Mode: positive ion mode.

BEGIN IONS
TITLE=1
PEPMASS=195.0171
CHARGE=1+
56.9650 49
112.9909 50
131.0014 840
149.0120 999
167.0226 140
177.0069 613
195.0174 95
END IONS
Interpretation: Likely metal adduct ion. (p = 0.89). Elutes at 33 s.

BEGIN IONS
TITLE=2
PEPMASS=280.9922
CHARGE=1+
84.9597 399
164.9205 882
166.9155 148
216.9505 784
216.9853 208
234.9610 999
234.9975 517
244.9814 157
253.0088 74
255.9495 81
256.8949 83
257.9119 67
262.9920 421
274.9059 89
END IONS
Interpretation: Likely inorganic or metal-containing ion. (p = 0.80). Elutes at 33 s.

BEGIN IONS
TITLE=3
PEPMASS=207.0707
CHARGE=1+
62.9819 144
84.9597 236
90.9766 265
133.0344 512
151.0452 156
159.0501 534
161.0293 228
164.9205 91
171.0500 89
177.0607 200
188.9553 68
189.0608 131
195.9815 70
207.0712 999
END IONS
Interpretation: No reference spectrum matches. No formula scored well. Neutral losses: H2O to 189.0608, CH2O to 177.0607, 2 H2O to 171.0500, C2H6O to 161.0293. Elutes at 34 s.

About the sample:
Species: Panthera pardus
Instrument: Q Exactive
Extract: 50% methanol
Material: feces
Method: LC-MS/MS, Q Exactive, DDA
Dataset: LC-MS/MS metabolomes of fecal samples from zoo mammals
